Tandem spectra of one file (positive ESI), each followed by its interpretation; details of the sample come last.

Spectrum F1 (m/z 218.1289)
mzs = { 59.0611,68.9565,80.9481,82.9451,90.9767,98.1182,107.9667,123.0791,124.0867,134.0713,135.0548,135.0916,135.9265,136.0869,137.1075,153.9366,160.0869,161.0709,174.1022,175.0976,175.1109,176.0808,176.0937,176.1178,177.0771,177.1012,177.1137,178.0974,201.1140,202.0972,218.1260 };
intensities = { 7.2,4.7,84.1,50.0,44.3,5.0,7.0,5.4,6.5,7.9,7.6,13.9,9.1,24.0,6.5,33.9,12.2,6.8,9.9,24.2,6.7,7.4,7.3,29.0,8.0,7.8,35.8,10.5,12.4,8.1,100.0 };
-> Mass differences fit C2H2O to 176.1178. Low-mass fragments fit 137.1075 C8H13N2+, 135.0916 C8H11N2+, 59.0611 C2H7N2+. RT = 443 s

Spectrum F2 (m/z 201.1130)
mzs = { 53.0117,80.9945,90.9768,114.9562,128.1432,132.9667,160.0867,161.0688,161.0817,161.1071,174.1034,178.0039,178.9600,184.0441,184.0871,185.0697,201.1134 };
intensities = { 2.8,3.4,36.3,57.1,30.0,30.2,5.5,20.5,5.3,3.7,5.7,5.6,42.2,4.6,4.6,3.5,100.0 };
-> Tentative composition C11H13N4+. The call may need more than this one scan. Some main peaks are unassigned, so the spectrum may be mixed. RT = 446 s

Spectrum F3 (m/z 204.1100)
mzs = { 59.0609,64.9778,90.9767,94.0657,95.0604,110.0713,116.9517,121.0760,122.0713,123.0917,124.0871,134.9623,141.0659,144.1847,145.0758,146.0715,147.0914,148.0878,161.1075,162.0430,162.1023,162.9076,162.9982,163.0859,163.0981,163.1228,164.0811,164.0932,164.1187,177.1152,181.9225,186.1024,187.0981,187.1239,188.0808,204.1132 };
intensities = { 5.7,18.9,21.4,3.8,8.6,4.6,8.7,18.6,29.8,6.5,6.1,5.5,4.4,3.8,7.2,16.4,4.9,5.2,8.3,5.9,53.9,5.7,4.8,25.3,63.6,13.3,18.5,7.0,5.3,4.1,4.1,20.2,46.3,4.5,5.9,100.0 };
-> Low-mass fragments fit 123.0917 C7H11N2+, 121.0760 C7H9N2+, 95.0604 C5H7N2+, 94.0657 C6H8N+, 59.0609 C2H7N2+. RT = 447 s

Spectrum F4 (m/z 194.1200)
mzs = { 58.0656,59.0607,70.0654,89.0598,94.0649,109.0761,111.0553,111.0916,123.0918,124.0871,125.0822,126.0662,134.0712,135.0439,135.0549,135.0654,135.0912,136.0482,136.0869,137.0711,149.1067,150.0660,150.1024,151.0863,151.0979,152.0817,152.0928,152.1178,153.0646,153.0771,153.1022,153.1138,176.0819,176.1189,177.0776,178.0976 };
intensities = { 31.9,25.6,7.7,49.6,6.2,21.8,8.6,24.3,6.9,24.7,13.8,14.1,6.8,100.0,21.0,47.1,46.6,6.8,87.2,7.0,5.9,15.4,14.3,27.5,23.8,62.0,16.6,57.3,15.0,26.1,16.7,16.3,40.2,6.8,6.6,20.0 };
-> Low-mass fragments fit 89.0598 C4H9O2+, 58.0656 C3H8N+. Possible markers: 89.0598 (polyethylene glycol unit). RT = 449 s

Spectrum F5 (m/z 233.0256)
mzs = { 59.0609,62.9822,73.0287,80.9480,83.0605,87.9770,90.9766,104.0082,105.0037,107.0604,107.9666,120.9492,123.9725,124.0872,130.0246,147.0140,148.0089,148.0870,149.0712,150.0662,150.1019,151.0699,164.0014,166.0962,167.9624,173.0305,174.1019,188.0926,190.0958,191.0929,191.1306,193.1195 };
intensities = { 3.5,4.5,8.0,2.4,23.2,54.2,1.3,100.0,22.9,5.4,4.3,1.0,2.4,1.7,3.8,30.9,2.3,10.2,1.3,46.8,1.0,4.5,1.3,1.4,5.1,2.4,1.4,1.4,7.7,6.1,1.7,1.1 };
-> Low-mass fragments fit 73.0287 C3H5O2+. RT = 452 s

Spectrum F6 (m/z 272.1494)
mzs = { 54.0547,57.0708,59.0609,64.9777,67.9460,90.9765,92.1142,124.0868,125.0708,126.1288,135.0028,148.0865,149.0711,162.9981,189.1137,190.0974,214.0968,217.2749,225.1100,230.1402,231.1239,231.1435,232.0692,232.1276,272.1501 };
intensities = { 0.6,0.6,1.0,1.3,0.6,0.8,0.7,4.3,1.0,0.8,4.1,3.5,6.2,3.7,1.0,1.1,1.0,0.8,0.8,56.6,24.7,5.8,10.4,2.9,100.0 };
ann = ["","","","","","","","C6H10N3+","","","","C8H10N3+","C8H9N2O+","","","","","","","C12H16N5+ (loss of C2H2O)","C12H15N4O+ (loss of C2H3N)","","","","C14H18N5O+ precursor"]
-> Tentative composition C14H18N5O+. This ion alone may not settle the call. Confidence 0.89. RT = 459 s

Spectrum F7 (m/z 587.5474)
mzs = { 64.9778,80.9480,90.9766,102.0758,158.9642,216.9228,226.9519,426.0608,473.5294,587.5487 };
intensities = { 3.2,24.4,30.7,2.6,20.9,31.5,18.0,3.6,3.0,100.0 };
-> Reads as inorganic or metal-containing ion. Confidence 0.80. RT = 460 s

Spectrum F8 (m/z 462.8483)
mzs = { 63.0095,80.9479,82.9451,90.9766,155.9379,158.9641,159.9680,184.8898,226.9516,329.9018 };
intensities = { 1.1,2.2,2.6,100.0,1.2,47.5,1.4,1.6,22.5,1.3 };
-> Likely salt cluster ion: C4H8O10Cl2Na6K+. Confidence 0.87. RT = 460 s

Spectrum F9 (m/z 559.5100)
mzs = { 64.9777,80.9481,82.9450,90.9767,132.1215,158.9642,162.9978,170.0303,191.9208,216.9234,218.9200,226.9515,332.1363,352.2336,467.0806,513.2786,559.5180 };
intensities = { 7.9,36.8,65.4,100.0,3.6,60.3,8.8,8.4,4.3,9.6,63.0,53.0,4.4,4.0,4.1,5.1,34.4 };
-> Reads as inorganic or metal-containing ion. Confidence 0.80. RT = 460 s

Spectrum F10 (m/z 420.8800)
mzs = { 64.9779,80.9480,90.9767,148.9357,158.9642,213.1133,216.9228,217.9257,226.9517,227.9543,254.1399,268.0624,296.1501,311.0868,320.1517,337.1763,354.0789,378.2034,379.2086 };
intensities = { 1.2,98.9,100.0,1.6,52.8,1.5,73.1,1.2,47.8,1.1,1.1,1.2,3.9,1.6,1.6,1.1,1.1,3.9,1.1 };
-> Reads as inorganic or metal-containing ion. Confidence 0.80. RT = 462 s

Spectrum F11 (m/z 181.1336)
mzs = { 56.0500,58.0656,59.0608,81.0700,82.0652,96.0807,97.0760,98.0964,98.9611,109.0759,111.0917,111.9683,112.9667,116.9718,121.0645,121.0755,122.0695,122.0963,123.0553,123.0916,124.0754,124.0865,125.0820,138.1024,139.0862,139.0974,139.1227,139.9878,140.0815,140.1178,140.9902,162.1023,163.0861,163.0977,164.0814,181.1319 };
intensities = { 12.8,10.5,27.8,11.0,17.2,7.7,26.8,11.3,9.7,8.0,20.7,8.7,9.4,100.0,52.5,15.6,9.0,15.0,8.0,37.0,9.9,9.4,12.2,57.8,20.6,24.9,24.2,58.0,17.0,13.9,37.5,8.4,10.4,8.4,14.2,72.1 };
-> Mass differences fit C2H2O to 139.1227, C3H6 to 139.0862. Low-mass fragments fit 139.1227 C8H15N2+, 123.0916 C7H11N2+, 122.0963 C8H12N+, 121.0755 C7H9N2+, 111.0917 C6H11N2+, 109.0759 C6H9N2+, 98.0964 C6H12N+, 97.0760 C5H9N2+, 96.0807 C6H10N+, 82.0652 C5H8N+, 81.0700 C6H9+, 59.0608 C2H7N2+, 58.0656 C3H8N+, 56.0500 C3H6N+. RT = 462 s

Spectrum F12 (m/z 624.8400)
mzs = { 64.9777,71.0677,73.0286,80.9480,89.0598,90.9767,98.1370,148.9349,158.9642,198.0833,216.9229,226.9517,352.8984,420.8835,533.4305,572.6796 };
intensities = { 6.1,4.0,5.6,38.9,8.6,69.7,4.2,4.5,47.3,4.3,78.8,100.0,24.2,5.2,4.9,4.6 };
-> Reads as inorganic or metal-containing ion. Confidence 0.80. RT = 462 s

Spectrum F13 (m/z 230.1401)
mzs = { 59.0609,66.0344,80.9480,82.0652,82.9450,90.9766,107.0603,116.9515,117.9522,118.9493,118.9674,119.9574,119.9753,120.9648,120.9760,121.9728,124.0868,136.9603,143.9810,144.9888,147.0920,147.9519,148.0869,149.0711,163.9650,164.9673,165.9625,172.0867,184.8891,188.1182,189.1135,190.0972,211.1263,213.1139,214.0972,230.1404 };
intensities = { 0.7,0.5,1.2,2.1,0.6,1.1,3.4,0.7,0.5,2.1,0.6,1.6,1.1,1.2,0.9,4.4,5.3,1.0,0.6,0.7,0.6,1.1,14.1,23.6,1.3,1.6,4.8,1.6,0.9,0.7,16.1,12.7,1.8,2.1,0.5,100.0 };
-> Tentative composition C12H16N5+. RT = 463 s

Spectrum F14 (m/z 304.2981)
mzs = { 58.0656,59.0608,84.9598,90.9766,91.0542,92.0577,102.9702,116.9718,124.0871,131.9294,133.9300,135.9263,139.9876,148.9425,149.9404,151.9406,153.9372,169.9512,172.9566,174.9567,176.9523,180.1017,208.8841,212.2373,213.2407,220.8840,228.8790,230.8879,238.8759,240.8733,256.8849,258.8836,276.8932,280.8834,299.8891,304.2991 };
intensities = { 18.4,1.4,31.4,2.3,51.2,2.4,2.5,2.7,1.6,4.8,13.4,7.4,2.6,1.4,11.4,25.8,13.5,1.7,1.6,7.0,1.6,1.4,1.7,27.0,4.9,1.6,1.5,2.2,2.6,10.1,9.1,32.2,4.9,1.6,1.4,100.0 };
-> Likely Benzododecinium, CCCCCCCCCCCC[N+](C)(C)Cc1ccccc1 or a close isomer (C21H38N, [M]+). RT = 464 s

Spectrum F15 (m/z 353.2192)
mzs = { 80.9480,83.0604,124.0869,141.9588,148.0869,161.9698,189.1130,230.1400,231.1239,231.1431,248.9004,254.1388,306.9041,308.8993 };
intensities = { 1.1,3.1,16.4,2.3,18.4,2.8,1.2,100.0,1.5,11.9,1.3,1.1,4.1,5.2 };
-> Likely magnesium adduct ion: MgC13H35N3O4S+. Confidence 0.71. RT = 464 s

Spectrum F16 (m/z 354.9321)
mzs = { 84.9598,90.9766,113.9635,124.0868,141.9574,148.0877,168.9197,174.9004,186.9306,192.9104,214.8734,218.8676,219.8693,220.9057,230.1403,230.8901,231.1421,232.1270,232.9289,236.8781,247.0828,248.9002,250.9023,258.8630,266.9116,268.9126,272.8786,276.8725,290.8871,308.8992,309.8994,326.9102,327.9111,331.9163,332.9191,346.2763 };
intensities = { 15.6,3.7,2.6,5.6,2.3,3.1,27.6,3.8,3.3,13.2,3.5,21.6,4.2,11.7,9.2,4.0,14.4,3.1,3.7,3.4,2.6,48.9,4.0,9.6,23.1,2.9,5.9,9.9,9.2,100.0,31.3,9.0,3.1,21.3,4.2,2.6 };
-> Reads as inorganic or metal-containing ion. Confidence 0.80. RT = 466 s

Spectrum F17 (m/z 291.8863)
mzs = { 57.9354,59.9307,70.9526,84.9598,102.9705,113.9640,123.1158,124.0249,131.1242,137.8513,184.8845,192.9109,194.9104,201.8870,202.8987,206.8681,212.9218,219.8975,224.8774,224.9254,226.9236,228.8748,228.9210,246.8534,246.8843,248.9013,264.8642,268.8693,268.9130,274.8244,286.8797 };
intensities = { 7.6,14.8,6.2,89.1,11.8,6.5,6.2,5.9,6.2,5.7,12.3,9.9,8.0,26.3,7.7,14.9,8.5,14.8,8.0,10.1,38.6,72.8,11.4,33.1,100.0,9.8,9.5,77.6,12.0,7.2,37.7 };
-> Reads as inorganic or metal-containing ion. Confidence 0.80. RT = 466 s

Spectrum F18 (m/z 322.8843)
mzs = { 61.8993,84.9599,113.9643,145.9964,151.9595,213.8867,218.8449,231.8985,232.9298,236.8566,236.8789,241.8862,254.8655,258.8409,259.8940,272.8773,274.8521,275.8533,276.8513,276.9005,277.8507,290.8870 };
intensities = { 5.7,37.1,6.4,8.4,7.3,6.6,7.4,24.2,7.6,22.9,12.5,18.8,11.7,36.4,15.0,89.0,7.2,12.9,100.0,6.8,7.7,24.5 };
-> Reads as inorganic or metal-containing ion. Confidence 0.80. RT = 467 s

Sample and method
Organism or sample type: Mus musculus
Mass spectrometer: Q Exactive
Preparation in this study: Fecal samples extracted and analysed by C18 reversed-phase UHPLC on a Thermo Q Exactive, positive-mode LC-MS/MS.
Run details: material: feces; method: C18 RP UHPLC, Q Exactive, positive mode; latitude and longitude as deposited: 42.06 N, 87.67 W; treatment: control (no sleep disruption); time: before sleep disruption; strain: C57BL/6N; medium: regular chow diet
Study: ONR MouseStudy
